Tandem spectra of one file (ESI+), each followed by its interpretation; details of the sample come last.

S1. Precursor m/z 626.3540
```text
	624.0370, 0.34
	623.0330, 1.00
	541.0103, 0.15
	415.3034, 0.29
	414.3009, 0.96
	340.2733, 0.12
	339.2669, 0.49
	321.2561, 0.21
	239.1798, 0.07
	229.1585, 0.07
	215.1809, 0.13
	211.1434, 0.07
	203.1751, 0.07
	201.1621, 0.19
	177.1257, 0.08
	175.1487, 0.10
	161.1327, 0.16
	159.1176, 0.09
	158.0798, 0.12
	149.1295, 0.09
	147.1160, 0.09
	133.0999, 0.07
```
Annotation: Ion C32H52NO11+, likely [M+H]+ of C32H51NO11; structure open. Retention 264 s.

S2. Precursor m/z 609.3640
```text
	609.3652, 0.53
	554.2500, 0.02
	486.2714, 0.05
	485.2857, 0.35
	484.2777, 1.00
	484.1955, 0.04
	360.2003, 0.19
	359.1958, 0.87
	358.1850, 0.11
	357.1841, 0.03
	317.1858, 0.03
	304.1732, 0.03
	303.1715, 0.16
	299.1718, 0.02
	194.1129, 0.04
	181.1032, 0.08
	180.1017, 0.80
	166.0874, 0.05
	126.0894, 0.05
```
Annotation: Ion formula probably C34H49N4O6+. This scan alone may not settle the call. Confidence 0.71. Retention 270 s.
Candidates for C34H48N4O6 [M+H]+, with the chance of each: CCC1C(=O)NC(C(C)C2=NC(=Cc3[nH]c(CC4NC(=O)C(C)C4CC)c(C)c3CCC(=O)O)C(CCC(=O)O)=C2C)C1C: 0.10; other: 0.90
Peak formulas, by exact mass: 609.3652 precursor; 485.2857 C29H41O6+; 484.2777 C27H38N3O5+; 359.1958 C20H27N2O4+; 303.1715 C22H23O+; 180.1017 C10H14NO2+

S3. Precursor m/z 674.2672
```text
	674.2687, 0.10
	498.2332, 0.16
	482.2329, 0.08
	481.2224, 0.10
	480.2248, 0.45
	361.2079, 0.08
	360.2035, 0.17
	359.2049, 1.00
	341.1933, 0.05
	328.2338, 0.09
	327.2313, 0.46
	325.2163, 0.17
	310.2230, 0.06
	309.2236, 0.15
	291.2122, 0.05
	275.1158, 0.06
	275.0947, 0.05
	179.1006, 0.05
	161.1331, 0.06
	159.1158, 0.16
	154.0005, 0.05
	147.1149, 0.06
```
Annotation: Losses from the precursor: C6H8O6 to 498.2332. Small ions: 159.1158 C12H15+. Formula: undetermined. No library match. Retention 244 s.

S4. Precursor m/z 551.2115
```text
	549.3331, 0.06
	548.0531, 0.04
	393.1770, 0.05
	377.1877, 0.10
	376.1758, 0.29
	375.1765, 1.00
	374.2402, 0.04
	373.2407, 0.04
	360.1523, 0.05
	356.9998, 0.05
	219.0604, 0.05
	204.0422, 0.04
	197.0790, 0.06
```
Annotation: Ion formula probably C25H36NaO12+. This scan alone may not settle the call. Confidence 0.70. Retention 258 s.
Peak formulas, by exact mass: 375.1765 C19H28NaO6+; 219.0604 C10H12NaO4+; 197.0790 C10H13O4+

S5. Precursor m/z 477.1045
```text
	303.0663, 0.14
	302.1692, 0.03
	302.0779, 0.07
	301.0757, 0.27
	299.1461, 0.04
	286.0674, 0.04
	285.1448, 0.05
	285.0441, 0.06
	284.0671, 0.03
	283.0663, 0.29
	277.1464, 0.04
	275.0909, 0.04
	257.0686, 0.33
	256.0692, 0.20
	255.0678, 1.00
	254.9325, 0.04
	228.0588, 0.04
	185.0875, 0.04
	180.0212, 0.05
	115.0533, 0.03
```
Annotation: Likely CN1C(=O)C(OC2OC(C(=O)O)C(O)C(O)C2O)N=C(c2ccccc2)c2cc(Cl)ccc21 or a close isomer (C22H21ClN2O8, [M+H]+). Class: Organooxygen compounds. Confidence 0.71. Retention 253 s.
Candidates for C22H21ClN2O8 [M+H]+, with the chance of each: CN1C(=O)C(OC2OC(C(=O)O)C(O)C(O)C2O)N=C(c2ccccc2)c2cc(Cl)ccc21: 0.71; other: 0.29
Peak formulas, by exact mass: 303.0663 C19H12ClN2+; 301.0757 C21H14Cl+; 285.0441 C20H10Cl+; 255.0678 C15H12ClN2+; 180.0212 C9H7ClNO+

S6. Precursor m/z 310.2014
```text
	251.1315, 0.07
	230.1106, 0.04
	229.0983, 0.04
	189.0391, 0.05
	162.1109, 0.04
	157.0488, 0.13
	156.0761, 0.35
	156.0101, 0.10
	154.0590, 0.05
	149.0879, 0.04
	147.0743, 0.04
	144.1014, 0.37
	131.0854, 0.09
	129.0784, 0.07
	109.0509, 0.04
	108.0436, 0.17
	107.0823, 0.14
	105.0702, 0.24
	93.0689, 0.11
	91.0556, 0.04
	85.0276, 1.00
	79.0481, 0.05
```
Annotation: A weak lead: CAR 10:3, C17H27NO4, [M+H]+. Confidence 0.57. Retention 236 s.
Peak formulas, by exact mass: 157.0488 C7H9O4+; 144.1014 C7H14NO2+; 131.0854 C10H11+; 108.0436 C6H6NO+; 105.0702 C8H9+; 93.0689 C7H9+; 85.0276 C4H5O2+

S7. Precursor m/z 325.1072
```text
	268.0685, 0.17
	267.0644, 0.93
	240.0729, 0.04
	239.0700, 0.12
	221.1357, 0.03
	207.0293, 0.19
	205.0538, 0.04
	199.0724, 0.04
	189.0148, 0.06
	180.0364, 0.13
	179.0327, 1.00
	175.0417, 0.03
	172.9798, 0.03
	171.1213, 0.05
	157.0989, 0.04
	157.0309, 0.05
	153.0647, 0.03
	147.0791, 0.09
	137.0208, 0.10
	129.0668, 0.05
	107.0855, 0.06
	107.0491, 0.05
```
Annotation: Small ions: 107.0855 C8H11+. Formula: undetermined. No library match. Retention 285 s.

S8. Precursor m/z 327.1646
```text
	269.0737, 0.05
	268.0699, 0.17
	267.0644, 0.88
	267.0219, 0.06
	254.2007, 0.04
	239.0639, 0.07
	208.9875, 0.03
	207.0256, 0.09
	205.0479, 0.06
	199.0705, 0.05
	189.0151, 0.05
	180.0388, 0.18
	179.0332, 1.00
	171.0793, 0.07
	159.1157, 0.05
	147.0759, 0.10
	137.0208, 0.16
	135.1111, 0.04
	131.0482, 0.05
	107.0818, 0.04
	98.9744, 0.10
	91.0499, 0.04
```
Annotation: Reads as metal adduct ion. Confidence 0.52. Retention 285 s.

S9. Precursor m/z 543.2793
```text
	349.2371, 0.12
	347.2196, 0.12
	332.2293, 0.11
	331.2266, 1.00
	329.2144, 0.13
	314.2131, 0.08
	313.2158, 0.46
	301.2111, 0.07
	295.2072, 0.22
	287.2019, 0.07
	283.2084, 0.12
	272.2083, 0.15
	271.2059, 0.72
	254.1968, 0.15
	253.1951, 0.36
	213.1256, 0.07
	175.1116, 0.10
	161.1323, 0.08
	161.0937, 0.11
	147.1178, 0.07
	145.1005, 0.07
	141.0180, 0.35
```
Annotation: [M+H]+ of C27H42O11; a weak lead is Cortolone-3-glucuronide, CC12CC(OC3OC(C(=O)O)C(O)C(O)C3O)CCC1CCC1C2C(=O)CC2(C)C1CCC2(O)C(O)CO or something close to it. Confidence 0.51. Retention 240 s.
Candidates for C27H42O11 [M+H]+, with the chance of each: CC12CCC(OC3OC(C(=O)O)C(O)C(O)C3O)CC1CCC1C2C(=O)CC2(C)C1CCC2(O)C(O)CO: 0.23; Cortolone-3-glucuronide, CC12CC(OC3OC(C(=O)O)C(O)C(O)C3O)CCC1CCC1C2C(=O)CC2(C)C1CCC2(O)C(O)CO: 0.13; CC12CCC(O)CC1CCC1C2C(O)CC2(C)C1CCC2(O)C(=O)COC1OC(C(=O)O)C(O)C(O)C1O: 0.05; other: 0.59
Peak formulas, by exact mass: 349.2371 C21H33O4+; 347.2196 C21H31O4+; 331.2266 C21H31O3+; 313.2158 C21H29O2+; 271.2059 C19H27O+; 253.1951 C19H25+; 213.1256 C15H17O+; 175.1116 C12H15O+; 161.1323 C12H17+; 145.1005 C11H13+; 141.0180 C6H5O4+

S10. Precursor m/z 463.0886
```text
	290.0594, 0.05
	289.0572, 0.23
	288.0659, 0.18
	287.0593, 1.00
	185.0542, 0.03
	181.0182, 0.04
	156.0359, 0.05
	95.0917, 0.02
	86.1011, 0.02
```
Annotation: Ion C21H20ClN2O8+, likely [M+H]+ of C21H19ClN2O8; structure open. Confidence 0.76. Retention 229 s.
Candidates for C21H19ClN2O8 [M+H]+, with the chance of each: Oxazepam glucuronide, O=C1Nc2ccc(Cl)cc2C(c2ccccc2)=NC1OC1OC(C(=O)O)C(O)C(O)C1O: 0.26; other: 0.74
Peak formulas, by exact mass: 289.0572 C11H14ClN2O5+; 288.0659 C15H13ClN2O2+•; 287.0593 C20H12Cl+

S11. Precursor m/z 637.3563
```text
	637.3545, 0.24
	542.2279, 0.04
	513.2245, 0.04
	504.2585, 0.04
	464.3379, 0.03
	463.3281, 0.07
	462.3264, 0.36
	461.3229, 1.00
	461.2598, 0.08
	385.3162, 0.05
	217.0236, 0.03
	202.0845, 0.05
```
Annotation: Ion formula probably C32H54NaO11+. This scan alone may not settle the call. Confidence 0.79. Retention 286 s.

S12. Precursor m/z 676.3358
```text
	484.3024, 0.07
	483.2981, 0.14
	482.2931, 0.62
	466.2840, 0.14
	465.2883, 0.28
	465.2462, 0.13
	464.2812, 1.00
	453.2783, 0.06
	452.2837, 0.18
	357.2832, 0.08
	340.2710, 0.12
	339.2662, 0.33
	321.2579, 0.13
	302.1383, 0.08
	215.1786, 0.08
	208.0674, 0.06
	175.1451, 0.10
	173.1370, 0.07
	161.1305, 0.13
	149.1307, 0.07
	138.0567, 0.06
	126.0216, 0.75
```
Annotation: Ion C32H54NO12S+, likely [M+H]+ of C32H53NO12S; structure open. Confidence 0.81. Retention 274 s.
Candidates for C32H53NO12S [M+H]+, with the chance of each: CC(CCC(=O)NCCS(=O)(=O)O)C1CCC2C3CCC4CC(OC5OC(C(=O)O)C(O)C(O)C5O)CCC4(CO)C3CCC12C (in silico): 0.05; CC(CCC(=O)NCCS(=O)(=O)O)C1CCC2C3C(OC4OC(C(=O)O)C(O)C(O)C4O)CC4CC(O)CCC4(C)C3CCC12C (in silico): 0.04; CC(CCC(=O)NCCS(=O)(=O)O)C1CCC2C3CC(O)C4CC(OC5OC(C(=O)O)C(O)C(O)C5O)CCC4(C)C3CCC12C: 0.03; other: 0.88
Peak formulas, by exact mass: 453.2783 C29H41O2S+; 452.2837 C21H42NO9+; 339.2662 C24H35O+; 215.1786 C16H23+; 161.1305 C12H17+; 149.1307 C11H17+; 138.0567 C4H12NO2S+; 126.0216 C2H8NO3S+

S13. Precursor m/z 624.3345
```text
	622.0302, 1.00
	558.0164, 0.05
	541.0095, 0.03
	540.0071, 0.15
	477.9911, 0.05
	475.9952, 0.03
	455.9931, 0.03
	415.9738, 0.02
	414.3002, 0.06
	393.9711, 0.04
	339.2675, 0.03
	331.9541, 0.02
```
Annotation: Ion formula probably C33H46N5O7+. Another ion of the same compound would help confirm this. Some main peaks are unassigned, so the spectrum may be mixed. Retention 263 s.

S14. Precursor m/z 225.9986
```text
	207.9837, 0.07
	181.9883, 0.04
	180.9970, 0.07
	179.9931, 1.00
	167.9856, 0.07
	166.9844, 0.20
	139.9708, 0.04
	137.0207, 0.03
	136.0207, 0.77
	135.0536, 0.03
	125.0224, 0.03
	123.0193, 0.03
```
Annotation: [M+H]+ of C9H7NO2S2, probably 2-(1,3-benzothiazol-2-ylsulfanyl)acetic acid, O=C(O)CSc1nc2ccccc2s1. Confidence 0.74. Retention 252 s.
Candidates for C9H7NO2S2 [M+H]+, with the chance of each: 2-(1,3-benzothiazol-2-ylsulfanyl)acetic acid, O=C(O)CSc1nc2ccccc2s1: 0.74; other: 0.26
Peak formulas, by exact mass: 179.9931 C8H6NS2+ (CH2O2 lost); 166.9844 C7H5NS2+•; 136.0207 C7H6NS+ (C2H2O2S lost)

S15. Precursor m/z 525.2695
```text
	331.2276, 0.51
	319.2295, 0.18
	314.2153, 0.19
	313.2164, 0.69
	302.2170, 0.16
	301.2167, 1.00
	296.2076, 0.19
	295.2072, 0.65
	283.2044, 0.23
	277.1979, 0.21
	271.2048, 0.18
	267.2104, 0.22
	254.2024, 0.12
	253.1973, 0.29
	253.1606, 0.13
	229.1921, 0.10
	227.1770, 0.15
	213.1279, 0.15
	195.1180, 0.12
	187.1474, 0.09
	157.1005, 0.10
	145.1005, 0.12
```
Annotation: Ion formula probably C27H41O10+. This scan alone may not settle the call. Retention 244 s.

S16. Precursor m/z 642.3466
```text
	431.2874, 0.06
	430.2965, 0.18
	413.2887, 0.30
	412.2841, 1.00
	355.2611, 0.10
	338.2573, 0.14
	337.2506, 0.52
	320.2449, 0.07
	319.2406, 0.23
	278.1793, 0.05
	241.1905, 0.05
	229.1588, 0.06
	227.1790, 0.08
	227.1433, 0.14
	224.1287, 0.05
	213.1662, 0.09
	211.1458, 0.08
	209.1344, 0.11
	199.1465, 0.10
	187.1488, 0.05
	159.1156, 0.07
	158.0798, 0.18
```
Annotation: [M+H]+ of C32H51NO12; a weak lead is CC(CCC(=O)NCC(=O)O)C1CCC2C3C(O)CC4CC(OC5OC(C(=O)O)C(O)C(O)C5O)CCC4(C)C3CC(O)C12C or something close to it. Confidence 0.52. Retention 232 s.
Candidates for C32H51NO12 [M+H]+, with the chance of each: CC(CCC(=O)NCC(=O)O)C1CCC2C3C(O)CC4CC(OC5OC(C(=O)O)C(O)C(O)C5O)CCC4(C)C3CC(O)C12C: 0.23; CC(CCC(=O)NCC(=O)O)C1CCC2C3C(O)CC4CC(O)CCC4(C)C3CC(OC3OC(C(=O)O)C(O)C(O)C3O)C12C (in silico): 0.04; CC(CCC(=O)NCC(=O)O)C1CCC2C3CCC4CC(OC5OC(C(=O)O)C(O)C(O)C5O)CC(O)C4(C)C3CC(O)C12C: 0.04; other: 0.69
Peak formulas, by exact mass: 412.2841 C26H38NO3+; 355.2611 C24H35O2+; 338.2573 C24H34O+•; 337.2506 C24H33O+; 319.2406 C24H31+; 229.1588 C16H21O+; 227.1790 C17H23+; 227.1433 C16H19O+; 211.1458 C16H19+; 199.1465 C15H19+; 159.1156 C12H15+; 158.0798 C7H12NO3+

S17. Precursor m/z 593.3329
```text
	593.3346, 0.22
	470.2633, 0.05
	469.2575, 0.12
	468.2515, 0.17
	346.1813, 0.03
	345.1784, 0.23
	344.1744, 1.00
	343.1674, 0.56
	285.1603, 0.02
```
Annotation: Ion C33H45N4O6+, likely [M+H]+ of C33H44N4O6; structure open. Confidence 0.74. Retention 249 s.
Candidates for C33H44N4O6 [M+H]+, with the chance of each: CCC1=C(C)C(Cc2[nH]c(C=C3N=C(CC4NC(=O)C(C)C4CC)C(C)=C3CCC(=O)O)c(CCC(=O)O)c2C)NC1=O (in silico): 0.16; other: 0.84
Peak formulas, by exact mass: 593.3346 precursor; 469.2575 C28H37O6+; 468.2515 C31H34NO3+; 344.1744 C22H22N3O+; 343.1674 C24H23O2+

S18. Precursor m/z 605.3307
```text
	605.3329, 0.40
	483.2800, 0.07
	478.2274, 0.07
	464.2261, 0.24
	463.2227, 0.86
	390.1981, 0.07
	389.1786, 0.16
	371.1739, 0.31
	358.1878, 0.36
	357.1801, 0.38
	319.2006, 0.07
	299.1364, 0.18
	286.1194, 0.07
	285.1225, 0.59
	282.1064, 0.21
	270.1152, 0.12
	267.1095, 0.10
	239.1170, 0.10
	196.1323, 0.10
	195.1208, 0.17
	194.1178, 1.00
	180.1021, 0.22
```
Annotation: Ion C34H45N4O6+, likely [M+H]+ of C34H44N4O6; structure open. This scan alone may not settle the call. Confidence 0.73. Retention 265 s.
Peak formulas, by exact mass: 605.3329 precursor; 483.2800 C28H39N2O5+; 390.1981 C20H28N3O5+; 389.1786 C19H25N4O5+; 371.1739 C24H23N2O2+; 358.1878 C23H24N3O+; 357.1801 C20H25N2O4+; 319.2006 C18H27N2O3+; 299.1364 C17H19N2O3+; 285.1225 C16H17N2O3+; 282.1064 C12H16N3O5+; 270.1152 C19H14N2+•; 239.1170 C15H15N2O+; 196.1323 C11H18NO2+; 194.1178 C11H16NO2+; 180.1021 C10H14NO2+

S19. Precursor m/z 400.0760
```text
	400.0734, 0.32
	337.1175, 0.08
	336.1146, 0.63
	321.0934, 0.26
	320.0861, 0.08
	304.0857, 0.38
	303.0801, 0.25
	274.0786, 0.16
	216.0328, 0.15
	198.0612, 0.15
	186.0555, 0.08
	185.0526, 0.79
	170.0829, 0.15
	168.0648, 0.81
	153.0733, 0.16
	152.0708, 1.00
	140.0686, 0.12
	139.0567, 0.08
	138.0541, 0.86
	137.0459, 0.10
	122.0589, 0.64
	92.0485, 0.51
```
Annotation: [M+H]+ of C16H15F2N3O5S, probably COc1ccnc(CS(=O)(=O)c2nc3ccc(OC(F)F)cc3[nH]2)c1OC. Class: Benzimidazoles. Confidence 0.80. Retention 248 s.
Candidates for C16H15F2N3O5S [M+H]+, with the chance of each: COc1ccnc(CS(=O)(=O)c2nc3ccc(OC(F)F)cc3[nH]2)c1OC: 0.80; other: 0.20
Peak formulas, by exact mass: 400.0734 precursor; 336.1146 C16H16F2N3O3+ (O2S lost); 321.0934 C15H16FN3O2S+•; 216.0328 C5H11FNO5S+; 185.0526 C8H10FN2S+; 138.0541 C7H8NO2+; 122.0589 C7H8NO+; 92.0485 C6H6N+

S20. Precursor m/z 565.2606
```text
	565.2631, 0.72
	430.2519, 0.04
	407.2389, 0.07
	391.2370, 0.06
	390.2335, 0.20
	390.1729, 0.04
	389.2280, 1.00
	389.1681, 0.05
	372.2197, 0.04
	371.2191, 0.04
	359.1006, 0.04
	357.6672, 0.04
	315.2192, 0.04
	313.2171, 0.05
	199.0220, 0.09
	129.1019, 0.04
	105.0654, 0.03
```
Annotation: Ion C27H42NaO11+, likely [M+Na]+ of C27H42O11; structure open. This scan alone may not settle the call. Confidence 0.92. Retention 243 s.
Candidates for C27H42O11 [M+Na]+, with the chance of each: Cortolone-3-glucuronide, CC12CC(OC3OC(C(=O)O)C(O)C(O)C3O)CCC1CCC1C2C(=O)CC2(C)C1CCC2(O)C(O)CO: 0.19; CC12CCC(O)CC1CCC1C2C(O)CC2(C)C1CCC2(O)C(=O)COC1OC(C(=O)O)C(O)C(O)C1O: 0.10; CC12CCC(OC3OC(C(=O)O)C(O)C(O)C3O)CC1CCC1C2C(O)CC2(C)C1CCC2(O)C(=O)CO: 0.07; CC12CC(=O)C(OC3OC(C(=O)O)C(O)C(O)C3O)CC1CCC1C2C(O)CC2(C)C1CCC2(O)CCO: 0.05; other: 0.59
Peak formulas, by exact mass: 565.2631 precursor; 389.2280 C21H34NaO5+; 199.0220 C8H7O6+

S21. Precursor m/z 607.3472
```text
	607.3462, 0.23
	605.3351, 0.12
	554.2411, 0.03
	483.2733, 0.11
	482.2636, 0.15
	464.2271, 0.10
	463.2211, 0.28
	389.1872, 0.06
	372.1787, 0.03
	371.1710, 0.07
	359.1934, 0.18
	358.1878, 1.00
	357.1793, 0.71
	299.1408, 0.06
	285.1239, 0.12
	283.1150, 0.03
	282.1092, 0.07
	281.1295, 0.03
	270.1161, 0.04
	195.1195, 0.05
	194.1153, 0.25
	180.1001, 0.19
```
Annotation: Ion formula probably C34H47N4O6+. Confidence 0.69. Retention 267 s.
Candidates for C34H46N4O6 [M+H]+, with the chance of each: CCC1=C(C)C(Cc2[nH]c(C=C3N=C(CC4NC(=O)C(C)C4CC)C(C)=C3CCC(=O)O)c(CCC(=O)OC)c2C)NC1=O (in silico): 0.14; CCC1=C(C)C(Cc2[nH]c(C=C3N=C(CC4NC(=O)C(C)C4CC)C(C)=C3CCC(=O)OC)c(CCC(=O)O)c2C)NC1=O (in silico): 0.03; other: 0.83
Peak formulas, by exact mass: 607.3462 precursor; 483.2733 C29H39O6+; 358.1878 C23H24N3O+; 357.1793 C20H25N2O4+; 299.1408 C22H19O+; 180.1001 C10H14NO2+

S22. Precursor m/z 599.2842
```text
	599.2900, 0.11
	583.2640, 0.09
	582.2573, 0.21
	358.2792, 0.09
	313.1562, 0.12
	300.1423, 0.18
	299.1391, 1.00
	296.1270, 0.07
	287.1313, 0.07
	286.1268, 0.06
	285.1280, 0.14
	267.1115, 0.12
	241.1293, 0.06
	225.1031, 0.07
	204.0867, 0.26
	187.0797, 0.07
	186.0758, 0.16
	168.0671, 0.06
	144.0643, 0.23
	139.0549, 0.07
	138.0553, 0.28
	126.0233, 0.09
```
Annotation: [M+H]+ of C34H38N4O6; a weak lead is C=CC1=C(C)C(=Cc2[nH]c(Cc3[nH]c(C=C4NC(=O)C(C)=C4C=C)c(C)c3CCC(=O)O)c(CCC(=O)OC)c2C)NC1=O or something close to it. This scan alone may not settle the call. Confidence 0.50. Retention 280 s.
Peak formulas, by exact mass: 599.2900 precursor; 582.2573 C34H36N3O6+ (NH3 lost); 313.1562 C23H21O+; 299.1391 C17H19N2O3+; 296.1270 C18H18NO3+; 286.1268 C13H20NO6+; 267.1115 C16H15N2O2+; 204.0867 C8H14NO5+; 186.0758 C8H12NO4+; 144.0643 C6H10NO3+

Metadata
Organism or sample type: Homo sapiens
Mass spectrometer: maXis
Study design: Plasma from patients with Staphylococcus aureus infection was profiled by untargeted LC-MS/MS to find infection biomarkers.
Material: plasma
Study: S aureus infection biomarkers
Keywords: GNPS, Metabolomics, plasma, human
Repository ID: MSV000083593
